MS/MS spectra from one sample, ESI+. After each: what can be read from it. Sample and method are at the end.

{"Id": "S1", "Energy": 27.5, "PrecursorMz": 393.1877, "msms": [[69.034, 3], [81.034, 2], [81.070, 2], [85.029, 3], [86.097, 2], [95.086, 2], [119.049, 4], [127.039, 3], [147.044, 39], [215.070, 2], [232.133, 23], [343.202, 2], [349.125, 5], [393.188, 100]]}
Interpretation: Small ions: 127.039 C6H7O3+, 95.086 C7H11+, 86.097 C5H12N+, 85.029 C4H5O2+, 81.070 C6H9+, 81.034 C5H5O+, 69.034 C4H5O+. Ranked ion formulas (unconfirmed): C17H33N2O4S2+ 0.10. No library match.

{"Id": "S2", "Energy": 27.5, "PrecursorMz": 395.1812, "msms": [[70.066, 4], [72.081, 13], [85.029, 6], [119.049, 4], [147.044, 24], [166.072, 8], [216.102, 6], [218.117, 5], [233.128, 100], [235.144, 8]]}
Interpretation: Mass differences fit C6H10O5 to 233.128. Small ions: 166.072 C6H8N5O+, 85.029 C4H5O2+. Ranked ion formulas (unconfirmed): C19H27N2O7+ 0.44. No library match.

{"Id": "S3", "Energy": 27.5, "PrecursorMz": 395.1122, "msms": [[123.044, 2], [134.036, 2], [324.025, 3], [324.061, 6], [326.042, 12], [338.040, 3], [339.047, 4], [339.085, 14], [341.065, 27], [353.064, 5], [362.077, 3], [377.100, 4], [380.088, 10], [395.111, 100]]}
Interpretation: Ion C22H19O7+, likely [M+H]+ of C22H18O7; structure open. Estimated probability 0.84.
Peak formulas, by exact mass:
123.044 C7H7O2+
326.042 C17H10O7+•
341.065 C18H13O7+ loss of C4H6
362.077 C21H14O6+•
380.088 C21H16O7+•
395.111 precursor

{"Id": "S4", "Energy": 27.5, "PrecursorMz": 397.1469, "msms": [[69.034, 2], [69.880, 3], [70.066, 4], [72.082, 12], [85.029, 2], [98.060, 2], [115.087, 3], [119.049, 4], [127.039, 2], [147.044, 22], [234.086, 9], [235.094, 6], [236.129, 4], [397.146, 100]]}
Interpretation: Mass differences fit C6H10O5 to 235.094. Small ions: 127.039 C6H7O3+, 115.087 C5H11N2O+, 98.060 C5H8NO+, 85.029 C4H5O2+. No confident formula. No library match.

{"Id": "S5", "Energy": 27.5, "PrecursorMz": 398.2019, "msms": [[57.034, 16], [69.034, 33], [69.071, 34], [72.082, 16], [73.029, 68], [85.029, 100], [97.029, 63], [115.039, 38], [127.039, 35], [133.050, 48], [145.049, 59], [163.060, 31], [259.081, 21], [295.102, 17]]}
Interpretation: [M+NH4]+ of C16H28O10; a weak lead is C=C(C)CCOC1OC(COC2OCC(O)C(O)C2O)C(O)C(O)C1O or something close to it. Class: Fatty Acyls. Estimated probability 0.52.
Peak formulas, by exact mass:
57.034 C3H5O+
69.034 C4H5O+
69.071 C5H9+
73.029 C3H5O2+
85.029 C4H5O2+
97.029 C5H5O2+
115.039 C5H7O3+
127.039 C6H7O3+
133.050 C5H9O4+
145.049 C6H9O4+
163.060 C6H11O5+
295.102 C11H19O9+

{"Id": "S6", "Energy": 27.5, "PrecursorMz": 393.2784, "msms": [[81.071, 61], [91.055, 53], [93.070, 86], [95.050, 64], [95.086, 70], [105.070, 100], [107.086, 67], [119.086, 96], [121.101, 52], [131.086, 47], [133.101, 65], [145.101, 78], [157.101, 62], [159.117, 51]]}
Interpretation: Ion C27H37O2+, likely [M+H]+ of C27H36O2; structure open. Class: Prenol lipids. Estimated probability 0.74.
Ranked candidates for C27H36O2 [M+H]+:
3-hydroxy-10'-apo-alpha-carotenal, CC(C=CC=O)=CC=CC=C(C)C=CC=C(C)C=CC1C(C)=CC(O)CC1(C)C: 0.37
other: 0.63
Peak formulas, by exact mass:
81.071 C6H9+
91.055 C7H7+
93.070 C7H9+
95.050 C6H7O+
95.086 C7H11+
105.070 C8H9+
107.086 C8H11+
119.086 C9H11+
121.101 C9H13+
131.086 C10H11+
133.101 C10H13+
145.101 C11H13+
157.101 C12H13+
159.117 C12H15+

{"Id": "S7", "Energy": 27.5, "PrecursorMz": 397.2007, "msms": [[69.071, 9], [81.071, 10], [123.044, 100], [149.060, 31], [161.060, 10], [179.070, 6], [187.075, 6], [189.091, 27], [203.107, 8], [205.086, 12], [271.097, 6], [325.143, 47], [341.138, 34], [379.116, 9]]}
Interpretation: Ion C24H29O5+, likely [M+H]+ of C24H28O5; structure open. Estimated probability 0.72.
Peak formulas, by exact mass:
69.071 C5H9+
81.071 C6H9+
123.044 C7H7O2+
149.060 C9H9O2+
161.060 C10H9O2+
179.070 C10H11O3+
187.075 C12H11O2+
189.091 C12H13O2+
203.107 C13H15O2+
205.086 C12H13O3+
271.097 C16H15O4+
325.143 C20H21O4+ loss of C4H8O
341.138 C20H21O5+ loss of C4H8

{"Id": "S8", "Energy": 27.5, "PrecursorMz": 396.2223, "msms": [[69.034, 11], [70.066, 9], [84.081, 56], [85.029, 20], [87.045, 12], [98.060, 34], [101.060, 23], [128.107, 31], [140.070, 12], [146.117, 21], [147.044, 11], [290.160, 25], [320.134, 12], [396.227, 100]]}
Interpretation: Ranked ion formulas (unconfirmed): C17H34NO9+ 0.80. If C17H34NO9+: assigned ions: 290.160 C13H24NO6+, 147.044 C9H7O2+, 101.060 C5H9O2+, 87.045 C4H7O2+, 85.029 C4H5O2+, 69.034 C4H5O+. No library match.

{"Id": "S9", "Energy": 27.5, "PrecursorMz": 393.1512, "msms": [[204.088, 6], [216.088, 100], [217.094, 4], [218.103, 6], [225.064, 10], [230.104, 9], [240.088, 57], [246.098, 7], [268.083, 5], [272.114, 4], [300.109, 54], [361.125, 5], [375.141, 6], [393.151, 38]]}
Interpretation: [M+H]+ of C16H20N6O6; best candidate, uncertain: COC(=O)NC(C(=O)OC)C(O)Cc1c(C)nc2n(C)c3nc[nH]c3c(=O)n12. Class: Carboxylic acids and derivatives. Estimated probability 0.65.
Ranked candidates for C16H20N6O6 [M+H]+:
COC(=O)NC(C(=O)OC)C(O)Cc1c(C)nc2n(C)c3nc[nH]c3c(=O)n12: 0.65
COC(=O)NC(CC(O)c1c(C)nc2n(C)c3nc[nH]c3c(=O)n12)C(=O)OC (in silico): 0.03
other: 0.32
Peak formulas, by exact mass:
216.088 C10H10N5O+
225.064 C11H7N5O+•
230.104 C11H12N5O+
240.088 C12H10N5O+
246.098 C11H12N5O2+
268.083 C13H10N5O2+
300.109 C14H14N5O3+ loss of C2H7NO3
361.125 C15H17N6O5+ loss of CH4O
375.141 C16H19N6O5+ loss of H2O
393.151 precursor

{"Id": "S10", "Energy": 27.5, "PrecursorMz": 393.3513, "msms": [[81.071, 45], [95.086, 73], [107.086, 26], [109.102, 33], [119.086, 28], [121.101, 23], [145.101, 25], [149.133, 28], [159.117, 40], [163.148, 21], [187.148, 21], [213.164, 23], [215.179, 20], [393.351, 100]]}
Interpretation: Best ion formula, uncertain: C29H45+. Estimated probability 0.87.
Peak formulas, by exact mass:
81.071 C6H9+
95.086 C7H11+
107.086 C8H11+
109.102 C8H13+
119.086 C9H11+
121.101 C9H13+
145.101 C11H13+
149.133 C11H17+
159.117 C12H15+
163.148 C12H19+
187.148 C14H19+
213.164 C16H21+
215.179 C16H23+
393.351 precursor

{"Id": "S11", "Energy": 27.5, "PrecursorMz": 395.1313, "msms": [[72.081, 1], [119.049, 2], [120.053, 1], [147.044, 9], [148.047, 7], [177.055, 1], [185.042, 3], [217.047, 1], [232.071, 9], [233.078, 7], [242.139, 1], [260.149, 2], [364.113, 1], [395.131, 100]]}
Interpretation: [M+Na]+ of C17H24O9; a weak lead is Syringin, COc1cc(C=CCO)cc(OC)c1OC1OC(CO)C(O)C(O)C1O or something close to it. Estimated probability 0.60.
Ranked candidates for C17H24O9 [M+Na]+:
Syringin, COc1cc(C=CCO)cc(OC)c1OC1OC(CO)C(O)C(O)C1O: 0.27
COc1cc(C=CCO)cc(CO)c1OC1OC(CO)C(O)C(O)C1O: 0.06
COc1ccc(C=CCO)c(OC)c1OC1OC(CO)C(O)C(O)C1O: 0.05
other: 0.62
Peak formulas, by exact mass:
119.049 C8H7O+
147.044 C9H7O2+
177.055 C10H9O3+
185.042 C6H10NaO5+
217.047 C10H10NaO4+
232.071 C11H13NaO4+•
233.078 C11H14NaO4+
364.113 C16H21NaO8+•
395.131 precursor

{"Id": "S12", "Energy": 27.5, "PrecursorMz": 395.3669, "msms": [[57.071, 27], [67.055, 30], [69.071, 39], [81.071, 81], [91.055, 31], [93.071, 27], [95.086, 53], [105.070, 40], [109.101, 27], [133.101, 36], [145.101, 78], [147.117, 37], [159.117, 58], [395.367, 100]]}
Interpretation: Ion C29H47+, likely [M+H-2H2O]+ of C29H50O2; structure open. Class: Steroids and steroid derivatives. Estimated probability 0.86.
Peak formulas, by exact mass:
57.071 C4H9+
67.055 C5H7+
69.071 C5H9+
81.071 C6H9+
91.055 C7H7+
93.071 C7H9+
95.086 C7H11+
105.070 C8H9+
109.101 C8H13+
133.101 C10H13+
145.101 C11H13+
147.117 C11H15+
159.117 C12H15+
395.367 precursor

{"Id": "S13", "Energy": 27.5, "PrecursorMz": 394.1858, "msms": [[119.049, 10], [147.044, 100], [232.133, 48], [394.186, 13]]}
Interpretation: Ion C20H28NO7+, likely [M+H]+ of C20H27NO7; structure open. Class: Organooxygen compounds. Estimated probability 0.88.
Ranked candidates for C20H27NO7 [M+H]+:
O=C(C=Cc1ccc(OC2OC(CO)C(O)C(O)C2O)cc1)N1CCCCC1 (in silico): 0.23
other: 0.77
Peak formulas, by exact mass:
119.049 C8H7O+
147.044 C9H7O2+
232.133 C14H18NO2+
394.186 precursor

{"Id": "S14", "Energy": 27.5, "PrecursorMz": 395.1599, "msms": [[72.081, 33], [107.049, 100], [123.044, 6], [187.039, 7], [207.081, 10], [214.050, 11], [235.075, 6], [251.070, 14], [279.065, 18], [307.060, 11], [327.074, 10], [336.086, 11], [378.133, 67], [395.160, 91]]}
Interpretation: Ion C22H23N2O5+, likely [M+H]+ of C22H22N2O5; structure open. Estimated probability 0.80.
Peak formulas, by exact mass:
72.081 C4H10N+
107.049 C7H7O+
123.044 C7H7O2+
187.039 C11H7O3+
207.081 C15H11O+
214.050 C12H8NO3+
235.075 C16H11O2+
251.070 C16H11O3+
279.065 C17H11O4+
307.060 C18H11O5+ loss of C4H12N2
336.086 C19H14NO5+ loss of C3H9N
378.133 C22H20NO5+ loss of NH3
395.160 precursor

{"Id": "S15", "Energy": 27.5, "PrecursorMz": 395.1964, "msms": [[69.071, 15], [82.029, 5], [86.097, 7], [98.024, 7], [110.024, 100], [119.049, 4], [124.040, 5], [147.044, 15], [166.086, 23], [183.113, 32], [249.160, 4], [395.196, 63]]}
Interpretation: Ion C23H27N2O4+, likely [M+H]+ of C23H26N2O4; structure open. Estimated probability 0.90.
Ranked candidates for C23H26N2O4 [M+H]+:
NCCCCCN1C(=O)C2C(C1=O)C(c1ccc(O)cc1)C2c1ccc(O)cc1 (in silico): 0.06
O=C1C2C3C=CC(C3)C2C(=O)N1CCCCCN1C(=O)C2C3C=CC(C3)C2C1=O: 0.05
other: 0.89
Peak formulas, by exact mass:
69.071 C5H9+
82.029 C4H4NO+
86.097 C5H12N+
98.024 C4H4NO2+
110.024 C5H4NO2+
119.049 C8H7O+
124.040 C6H6NO2+
147.044 C9H7O2+
166.086 C9H12NO2+
183.113 C9H15N2O2+
249.160 C14H21N2O2+
395.196 precursor

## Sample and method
Source given for the study: Ormosia hosiei
Acquired on: Q Exactive
Data set: Reference metabolome of Ormosia hosiei, several tissues, redundant spectra removed
